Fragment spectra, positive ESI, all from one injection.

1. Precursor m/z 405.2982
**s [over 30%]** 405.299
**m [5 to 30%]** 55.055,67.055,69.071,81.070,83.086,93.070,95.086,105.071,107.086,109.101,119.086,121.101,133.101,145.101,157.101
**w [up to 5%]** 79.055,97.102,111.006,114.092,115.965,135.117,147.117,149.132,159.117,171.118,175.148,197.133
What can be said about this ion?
Low-mass fragments fit 171.118 C13H15+, 159.117 C12H15+, 157.101 C12H13+, 145.101 C11H13+, 119.086 C9H11+, 114.092 C6H12NO+, 109.101 C8H13+, 107.086 C8H11+, 105.071 C8H9+, 97.102 C7H13+, 95.086 C7H11+, 93.070 C7H9+, 83.086 C6H11+, 81.070 C6H9+, 79.055 C6H7+, 69.071 C5H9+, 67.055 C5H7+, 55.055 C4H7+. RT = 6.3 min

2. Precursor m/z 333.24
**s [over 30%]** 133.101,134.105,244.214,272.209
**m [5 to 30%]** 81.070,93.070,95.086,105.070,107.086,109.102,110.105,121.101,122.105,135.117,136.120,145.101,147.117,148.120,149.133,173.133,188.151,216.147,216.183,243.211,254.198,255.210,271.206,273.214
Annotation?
Low-mass fragments fit 149.133 C11H17+, 109.102 C8H13+, 107.086 C8H11+, 105.070 C8H9+, 95.086 C7H11+, 93.070 C7H9+, 81.070 C6H9+. RT = 6.4 min

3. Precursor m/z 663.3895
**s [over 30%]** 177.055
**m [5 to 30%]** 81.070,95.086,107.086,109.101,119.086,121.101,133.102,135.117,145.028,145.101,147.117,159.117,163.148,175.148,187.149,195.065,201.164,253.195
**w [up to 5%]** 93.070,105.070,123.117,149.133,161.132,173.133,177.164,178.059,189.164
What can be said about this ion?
Low-mass fragments fit 163.148 C12H19+, 159.117 C12H15+, 145.101 C11H13+, 119.086 C9H11+, 109.101 C8H13+, 107.086 C8H11+, 95.086 C7H11+, 81.070 C6H9+. RT = 6.5 min

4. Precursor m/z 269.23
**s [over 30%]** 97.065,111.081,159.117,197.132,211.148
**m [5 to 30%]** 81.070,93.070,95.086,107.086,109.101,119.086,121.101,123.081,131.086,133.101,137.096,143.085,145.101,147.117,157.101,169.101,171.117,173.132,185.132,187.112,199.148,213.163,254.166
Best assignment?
Low-mass fragments fit 109.101 C8H13+, 95.086 C7H11+, 81.070 C6H9+. RT = 6.6 min

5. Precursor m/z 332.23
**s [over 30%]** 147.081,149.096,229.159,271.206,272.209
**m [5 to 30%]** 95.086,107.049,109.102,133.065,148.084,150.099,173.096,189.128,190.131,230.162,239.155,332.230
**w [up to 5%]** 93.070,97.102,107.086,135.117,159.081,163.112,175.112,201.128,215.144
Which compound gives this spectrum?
C21H31O3+; most likely C21H30O3 as [M+H]+. No structure assigned. What was isolated is the M+1 isotope of that ion. RT = 6.6 min

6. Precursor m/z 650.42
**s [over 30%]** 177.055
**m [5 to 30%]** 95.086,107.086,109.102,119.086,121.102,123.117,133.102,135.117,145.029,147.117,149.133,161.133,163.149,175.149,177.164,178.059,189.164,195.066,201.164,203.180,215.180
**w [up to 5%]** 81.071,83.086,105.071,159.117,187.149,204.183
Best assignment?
Low-mass fragments fit 163.149 C12H19+, 161.133 C12H17+, 149.133 C11H17+, 119.086 C9H11+, 109.102 C8H13+, 107.086 C8H11+, 95.086 C7H11+. RT = 6.6 min

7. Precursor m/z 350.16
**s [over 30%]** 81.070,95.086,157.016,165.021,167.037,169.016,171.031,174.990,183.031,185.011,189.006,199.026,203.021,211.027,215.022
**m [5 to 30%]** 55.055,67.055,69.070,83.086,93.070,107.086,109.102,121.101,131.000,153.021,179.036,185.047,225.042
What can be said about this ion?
Probably not a sample metabolite as such: nickel adduct ion, NiC15H32O5+. RT = 6.7 min

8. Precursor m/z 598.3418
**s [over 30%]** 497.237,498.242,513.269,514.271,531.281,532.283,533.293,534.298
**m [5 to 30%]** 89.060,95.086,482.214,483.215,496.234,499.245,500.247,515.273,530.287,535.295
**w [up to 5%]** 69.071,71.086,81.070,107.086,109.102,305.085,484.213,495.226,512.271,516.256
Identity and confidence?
Low-mass fragments fit 95.086 C7H11+, 89.060 C4H9O2+. RT = 6.8 min

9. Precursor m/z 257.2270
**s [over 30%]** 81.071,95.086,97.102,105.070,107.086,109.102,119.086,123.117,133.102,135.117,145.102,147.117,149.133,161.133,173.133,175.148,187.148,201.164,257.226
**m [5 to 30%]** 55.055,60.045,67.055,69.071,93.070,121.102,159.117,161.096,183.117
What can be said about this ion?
Low-mass fragments fit 173.133 C13H17+, 161.133 C12H17+, 159.117 C12H15+, 149.133 C11H17+, 145.102 C11H13+, 119.086 C9H11+, 109.102 C8H13+, 107.086 C8H11+, 105.070 C8H9+, 97.102 C7H13+, 95.086 C7H11+, 93.070 C7H9+, 81.071 C6H9+, 69.071 C5H9+, 67.055 C5H7+, 55.055 C4H7+. RT = 6.8 min

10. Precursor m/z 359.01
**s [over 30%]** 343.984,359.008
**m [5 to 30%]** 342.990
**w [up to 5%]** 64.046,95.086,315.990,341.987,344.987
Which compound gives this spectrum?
Reads as inorganic or metal-containing ion. RT = 6.9 min

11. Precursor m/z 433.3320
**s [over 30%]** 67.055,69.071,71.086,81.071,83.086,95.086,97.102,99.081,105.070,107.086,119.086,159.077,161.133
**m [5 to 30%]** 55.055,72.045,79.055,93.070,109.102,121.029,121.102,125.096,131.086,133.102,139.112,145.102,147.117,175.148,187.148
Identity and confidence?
Low-mass fragments fit 161.133 C12H17+, 159.077 C6H11N2O3+, 145.102 C11H13+, 139.112 C9H15O+, 131.086 C10H11+, 125.096 C8H13O+, 119.086 C9H11+, 109.102 C8H13+, 107.086 C8H11+, 105.070 C8H9+, 99.081 C6H11O+, 97.102 C7H13+, 95.086 C7H11+, 93.070 C7H9+, 83.086 C6H11+, 81.071 C6H9+, 79.055 C6H7+, 72.045 C3H6NO+, 71.086 C5H11+, 69.071 C5H9+, 67.055 C5H7+, 55.055 C4H7+. RT = 6.9 min

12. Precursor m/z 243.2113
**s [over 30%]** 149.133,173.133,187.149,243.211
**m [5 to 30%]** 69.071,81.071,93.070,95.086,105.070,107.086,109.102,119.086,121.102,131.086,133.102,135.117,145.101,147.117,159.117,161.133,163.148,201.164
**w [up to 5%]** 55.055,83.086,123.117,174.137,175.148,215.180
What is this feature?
Low-mass fragments fit 173.133 C13H17+, 163.148 C12H19+, 161.133 C12H17+, 159.117 C12H15+, 149.133 C11H17+, 145.101 C11H13+, 131.086 C10H11+, 119.086 C9H11+, 109.102 C8H13+, 107.086 C8H11+, 105.070 C8H9+, 95.086 C7H11+, 93.070 C7H9+, 83.086 C6H11+, 81.071 C6H9+, 69.071 C5H9+, 55.055 C4H7+. RT = 7.0 min

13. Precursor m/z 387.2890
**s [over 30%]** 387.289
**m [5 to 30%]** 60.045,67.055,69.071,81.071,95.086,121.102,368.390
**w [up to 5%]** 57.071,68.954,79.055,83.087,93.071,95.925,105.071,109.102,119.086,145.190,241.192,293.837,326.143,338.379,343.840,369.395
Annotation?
Low-mass fragments fit 119.086 C9H11+, 109.102 C8H13+, 95.086 C7H11+, 81.071 C6H9+. RT = 7.0 min

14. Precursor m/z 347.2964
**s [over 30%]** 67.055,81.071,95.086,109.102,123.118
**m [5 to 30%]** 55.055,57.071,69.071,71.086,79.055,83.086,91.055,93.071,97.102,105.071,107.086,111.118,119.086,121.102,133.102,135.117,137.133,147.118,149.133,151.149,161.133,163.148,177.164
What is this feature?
Low-mass fragments fit 163.148 C12H19+, 161.133 C12H17+, 151.149 C11H19+, 149.133 C11H17+, 137.133 C10H17+, 119.086 C9H11+, 111.118 C8H15+, 109.102 C8H13+, 107.086 C8H11+, 105.071 C8H9+, 97.102 C7H13+, 95.086 C7H11+, 93.071 C7H9+, 91.055 C7H7+, 83.086 C6H11+, 81.071 C6H9+, 71.086 C5H11+. RT = 7.0 min

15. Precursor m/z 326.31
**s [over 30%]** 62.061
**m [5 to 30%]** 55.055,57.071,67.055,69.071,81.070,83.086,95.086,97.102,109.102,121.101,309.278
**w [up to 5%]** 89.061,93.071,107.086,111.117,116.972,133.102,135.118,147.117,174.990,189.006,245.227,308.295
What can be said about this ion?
Low-mass fragments fit 109.102 C8H13+, 97.102 C7H13+, 95.086 C7H11+, 83.086 C6H11+, 81.070 C6H9+, 69.071 C5H9+, 67.055 C5H7+, 62.061 C2H8NO+, 57.071 C4H9+, 55.055 C4H7+. RT = 7.0 min

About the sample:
Source: Euphorbiaceae
MS platform: Q-Exactive Plus
Preparation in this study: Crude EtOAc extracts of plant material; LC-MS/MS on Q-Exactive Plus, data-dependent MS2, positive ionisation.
Run details: method: Q-Exactive Plus, ddMS2, positive mode; extract: ethyl acetate; setting: New Caledonia; material: plant crude extract
Study: New Caledonian Euphorbiaceae part2
Accession: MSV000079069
